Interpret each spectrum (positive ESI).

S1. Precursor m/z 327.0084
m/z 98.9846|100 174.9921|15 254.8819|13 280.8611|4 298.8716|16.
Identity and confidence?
Ion formula probably C9H19Cl3O4P+. Likely class: Organic phosphoric acids and derivatives. Elutes at 1580 s.
Structure candidates for C9H18Cl3O4P [M+H]+, most likely first: Tris(1-chloro-2-propyl)phosphate, CC(CCl)OP(=O)(OC(C)CCl)OC(C)CCl: 22% | other: 78%

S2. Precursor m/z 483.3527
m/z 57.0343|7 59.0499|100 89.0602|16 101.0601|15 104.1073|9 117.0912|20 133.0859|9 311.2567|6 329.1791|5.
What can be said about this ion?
Likely PPG (8), CC(O)COC(C)COC(C)COC(C)COC(C)COC(C)COC(C)COC(C)CO or a close isomer (C24H50O9, [M+H]+). Likely class: Organooxygen compounds. Elutes at 1580 s.
Peak assignments: 133.0859 C6H13O3+ | 117.0912 C6H13O2+ | 101.0601 C5H9O2+ | 89.0602 C4H9O2+ | 59.0499 C3H7O+ | 57.0343 C3H5O+
Structure candidates for C24H50O9 [M+H]+, most likely first: PPG (8), CC(O)COC(C)COC(C)COC(C)COC(C)COC(C)COC(C)COC(C)CO: 25% | CC(O)COC(C)COC(C)COC(C)COCC(C)OCC(C)OCC(C)OCC(C)O: 12% | other: 63%

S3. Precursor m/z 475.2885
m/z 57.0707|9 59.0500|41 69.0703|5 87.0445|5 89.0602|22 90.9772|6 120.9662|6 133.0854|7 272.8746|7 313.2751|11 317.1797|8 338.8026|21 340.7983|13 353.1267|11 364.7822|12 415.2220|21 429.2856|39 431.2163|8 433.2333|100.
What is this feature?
Mass differences fit CH2O2 to 429.2856. By mass alone: 89.0602 C4H9O2+, 87.0445 C4H7O2+, 69.0703 C5H9+. No formula scored well. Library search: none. Elutes at 1581 s.

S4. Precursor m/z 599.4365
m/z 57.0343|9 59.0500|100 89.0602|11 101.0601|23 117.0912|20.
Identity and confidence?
[M+H]+ of C30H62O11; a weak lead is CC(O)COC(C)COC(C)COC(C)COC(C)COCC(C)OCC(C)OCC(C)OCC(C)OCC(C)O or something close to it. Likely class: Organooxygen compounds. Elutes at 1581 s.
Peak assignments: 117.0912 C6H13O2+ | 101.0601 C5H9O2+ | 89.0602 C4H9O2+ | 59.0500 C3H7O+ | 57.0343 C3H5O+
Structure candidates for C30H62O11 [M+H]+, most likely first: PPG (10), CC(O)COC(C)COC(C)COC(C)COC(C)COC(C)COC(C)COC(C)COC(C)COC(C)CO: 30% | CC(O)COC(C)COC(C)COC(C)COC(C)COCC(C)OCC(C)OCC(C)OCC(C)OCC(C)O: 13% | other: 57%

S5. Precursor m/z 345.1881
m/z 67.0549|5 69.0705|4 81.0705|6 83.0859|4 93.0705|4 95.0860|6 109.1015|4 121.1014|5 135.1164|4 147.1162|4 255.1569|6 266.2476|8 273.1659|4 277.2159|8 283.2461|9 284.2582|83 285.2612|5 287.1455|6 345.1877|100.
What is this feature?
Ion formula probably C15H30NaO7+. The call may need more than this one scan. Elutes at 1582 s.

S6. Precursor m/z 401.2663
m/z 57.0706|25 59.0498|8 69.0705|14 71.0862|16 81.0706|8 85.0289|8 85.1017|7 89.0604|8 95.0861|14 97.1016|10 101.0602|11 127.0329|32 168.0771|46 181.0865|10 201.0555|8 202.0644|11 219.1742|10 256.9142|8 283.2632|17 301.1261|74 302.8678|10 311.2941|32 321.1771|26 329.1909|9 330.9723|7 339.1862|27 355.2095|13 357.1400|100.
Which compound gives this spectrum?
By mass alone: 168.0771 C7H10N3O2+, 101.0602 C5H9O2+, 97.1016 C7H13+, 95.0861 C7H11+, 89.0604 C4H9O2+, 85.1017 C6H13+, 85.0289 C4H5O2+, 81.0706 C6H9+, 71.0862 C5H11+, 69.0705 C5H9+, 59.0498 C3H7O+, 57.0706 C4H9+. No formula scored well. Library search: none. Elutes at 1582 s.

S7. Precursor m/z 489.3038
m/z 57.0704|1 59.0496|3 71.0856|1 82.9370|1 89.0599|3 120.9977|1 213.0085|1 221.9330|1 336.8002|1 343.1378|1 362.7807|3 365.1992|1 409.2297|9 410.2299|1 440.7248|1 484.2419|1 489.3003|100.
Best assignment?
By mass alone: 89.0599 C4H9O2+, 71.0856 C5H11+, 59.0496 C3H7O+, 57.0704 C4H9+. No formula scored well. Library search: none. Elutes at 1582 s.

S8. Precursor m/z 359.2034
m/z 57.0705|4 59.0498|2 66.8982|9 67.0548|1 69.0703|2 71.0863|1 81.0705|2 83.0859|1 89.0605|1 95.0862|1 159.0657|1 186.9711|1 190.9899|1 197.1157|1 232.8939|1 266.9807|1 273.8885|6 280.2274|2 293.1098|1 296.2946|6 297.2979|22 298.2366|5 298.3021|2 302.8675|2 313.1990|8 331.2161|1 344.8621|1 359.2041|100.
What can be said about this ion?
Mass differences fit CH2O2 to 313.1990. By mass alone: 95.0862 C7H11+, 83.0859 C6H11+, 81.0705 C6H9+, 69.0703 C5H9+, 67.0548 C5H7+, 59.0498 C3H7O+, 57.0705 C4H9+. No formula scored well. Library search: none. Elutes at 1583 s.

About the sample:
Organism or sample type: Vulcanidas insolatus
MS platform: Q Exactive
Preparation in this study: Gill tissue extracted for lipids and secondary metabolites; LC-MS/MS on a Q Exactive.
Sample: material: gill tissue
Dataset: Bathymodiolus comp
